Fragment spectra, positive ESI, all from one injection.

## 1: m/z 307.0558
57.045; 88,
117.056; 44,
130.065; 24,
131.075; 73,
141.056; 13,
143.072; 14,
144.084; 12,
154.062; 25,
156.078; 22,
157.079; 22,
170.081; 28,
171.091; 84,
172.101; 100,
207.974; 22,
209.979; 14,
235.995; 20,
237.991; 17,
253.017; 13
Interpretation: By mass alone: 57.045 C2H5N2+. Candidate ion formulas, none certain: C14H15N2O2S2+ (83% of fragment height). Retention time: 96 s.

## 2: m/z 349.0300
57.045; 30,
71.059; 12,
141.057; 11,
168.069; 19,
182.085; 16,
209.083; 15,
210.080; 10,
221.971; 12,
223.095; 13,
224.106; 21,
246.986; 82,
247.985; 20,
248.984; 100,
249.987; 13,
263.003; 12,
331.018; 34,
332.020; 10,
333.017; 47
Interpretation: Precursor loses H2O to 331.018. By mass alone: 71.059 C3H7N2+, 57.045 C2H5N2+. Retention time: 95 s.

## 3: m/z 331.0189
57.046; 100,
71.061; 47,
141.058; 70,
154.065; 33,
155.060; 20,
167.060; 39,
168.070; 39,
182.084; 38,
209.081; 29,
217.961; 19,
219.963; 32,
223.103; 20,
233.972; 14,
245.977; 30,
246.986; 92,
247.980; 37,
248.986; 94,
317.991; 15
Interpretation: By mass alone: 71.061 C3H7N2+, 57.046 C2H5N2+. Retention time: 94 s.

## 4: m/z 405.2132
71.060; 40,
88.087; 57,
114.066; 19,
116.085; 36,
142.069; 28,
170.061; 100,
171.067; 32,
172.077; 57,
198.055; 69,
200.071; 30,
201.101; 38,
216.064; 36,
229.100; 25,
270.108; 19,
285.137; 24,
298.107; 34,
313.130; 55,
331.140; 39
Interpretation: By mass alone: 88.087 C3H10N3+, 71.060 C3H7N2+. Retention time: 103 s.

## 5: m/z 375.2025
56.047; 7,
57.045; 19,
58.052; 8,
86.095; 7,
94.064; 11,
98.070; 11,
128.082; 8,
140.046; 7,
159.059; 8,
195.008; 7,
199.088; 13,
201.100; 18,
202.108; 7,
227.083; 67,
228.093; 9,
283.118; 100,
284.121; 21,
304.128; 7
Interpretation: By mass alone: 86.095 C5H12N+, 57.045 C2H5N2+. Retention time: 99 s.

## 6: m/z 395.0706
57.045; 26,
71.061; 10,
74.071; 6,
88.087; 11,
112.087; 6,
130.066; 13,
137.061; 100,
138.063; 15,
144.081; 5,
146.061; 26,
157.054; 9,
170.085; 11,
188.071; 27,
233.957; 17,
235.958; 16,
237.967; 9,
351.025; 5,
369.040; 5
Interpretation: By mass alone: 144.081 C10H10N+, 88.087 C3H10N3+, 74.071 C2H8N3+, 71.061 C3H7N2+, 57.045 C2H5N2+. Retention time: 98 s.

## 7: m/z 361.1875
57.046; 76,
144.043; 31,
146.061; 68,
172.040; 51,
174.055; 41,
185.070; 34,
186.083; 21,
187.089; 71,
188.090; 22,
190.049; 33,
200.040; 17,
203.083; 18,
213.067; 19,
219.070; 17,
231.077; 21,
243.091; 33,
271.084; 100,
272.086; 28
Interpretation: By mass alone: 57.046 C2H5N2+. Retention time: 88 s.

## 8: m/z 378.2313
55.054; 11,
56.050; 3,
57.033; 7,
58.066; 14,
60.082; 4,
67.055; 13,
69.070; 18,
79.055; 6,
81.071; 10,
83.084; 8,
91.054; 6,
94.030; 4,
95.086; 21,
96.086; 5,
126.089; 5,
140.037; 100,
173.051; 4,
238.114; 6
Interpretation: By mass alone: 95.086 C7H11+, 69.070 C5H9+, 67.055 C5H7+, 58.066 C3H8N+, 55.054 C4H7+. Retention time: 110 s.

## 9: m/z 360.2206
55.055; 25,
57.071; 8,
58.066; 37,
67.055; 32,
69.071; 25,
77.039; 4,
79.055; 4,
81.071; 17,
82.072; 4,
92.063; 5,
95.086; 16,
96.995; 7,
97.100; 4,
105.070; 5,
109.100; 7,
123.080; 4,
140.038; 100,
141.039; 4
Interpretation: By mass alone: 95.086 C7H11+, 69.071 C5H9+, 67.055 C5H7+, 58.066 C3H8N+, 55.055 C4H7+. Candidate ion formulas, none certain: C18H34NO4S+ (85% of fragment height). Retention time: 109 s.

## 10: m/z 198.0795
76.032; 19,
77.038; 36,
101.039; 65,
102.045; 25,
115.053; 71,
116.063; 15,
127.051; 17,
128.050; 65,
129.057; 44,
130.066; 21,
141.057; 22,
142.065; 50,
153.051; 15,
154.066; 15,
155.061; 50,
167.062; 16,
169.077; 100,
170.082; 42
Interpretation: By mass alone: 142.065 C10H8N+, 130.066 C9H8N+, 128.050 C9H6N+, 77.038 C6H5+. Retention time: 91 s.

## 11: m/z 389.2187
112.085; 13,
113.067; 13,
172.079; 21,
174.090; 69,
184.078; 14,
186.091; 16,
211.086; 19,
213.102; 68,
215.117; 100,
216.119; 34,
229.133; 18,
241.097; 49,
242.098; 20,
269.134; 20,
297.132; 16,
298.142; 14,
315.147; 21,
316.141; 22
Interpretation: Unassigned. Retention time: 112 s.

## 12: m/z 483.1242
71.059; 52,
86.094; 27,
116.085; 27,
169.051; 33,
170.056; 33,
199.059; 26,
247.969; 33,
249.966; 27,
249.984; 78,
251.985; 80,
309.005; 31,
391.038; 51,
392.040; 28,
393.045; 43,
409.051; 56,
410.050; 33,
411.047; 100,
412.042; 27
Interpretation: No confident match or formula. Retention time: 121 s.

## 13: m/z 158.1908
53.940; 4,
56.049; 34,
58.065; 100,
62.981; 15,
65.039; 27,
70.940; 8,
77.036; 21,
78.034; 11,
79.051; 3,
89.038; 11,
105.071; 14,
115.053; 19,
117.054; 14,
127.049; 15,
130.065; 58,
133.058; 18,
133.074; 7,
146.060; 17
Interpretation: By mass alone: 58.065 C3H8N+. Retention time: 93 s.

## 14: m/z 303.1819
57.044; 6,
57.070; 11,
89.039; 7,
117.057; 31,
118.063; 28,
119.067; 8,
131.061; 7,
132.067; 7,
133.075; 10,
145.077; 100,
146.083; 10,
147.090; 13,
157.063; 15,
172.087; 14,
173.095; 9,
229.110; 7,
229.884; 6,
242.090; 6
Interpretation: By mass alone: 89.039 C7H5+, 57.070 C4H9+, 57.044 C2H5N2+. Retention time: 103 s.

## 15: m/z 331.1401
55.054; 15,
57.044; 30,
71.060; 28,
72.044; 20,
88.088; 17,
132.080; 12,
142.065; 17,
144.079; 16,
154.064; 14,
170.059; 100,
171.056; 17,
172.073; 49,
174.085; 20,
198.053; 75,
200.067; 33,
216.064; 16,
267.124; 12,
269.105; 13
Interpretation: Precursor loses CH2O2 + H2O to 267.124. By mass alone: 142.065 C10H8N+, 88.088 C3H10N3+, 72.044 C3H6NO+, 71.060 C3H7N2+, 57.044 C2H5N2+. Candidate ion formulas, none certain: C16H19N4O4+ (95% of fragment height). Retention time: 103 s.

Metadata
Organism listed for the study: Marine sponges, algae and tunicates
Study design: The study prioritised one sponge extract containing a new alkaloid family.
Sample metadata: material: marine sponge n-BuOH extract; extract: n-BuOH partition of EtOH extract; method: UPLC-QTOF MS/MS, Agilent 6545
Dataset: Marine Specimens Lab
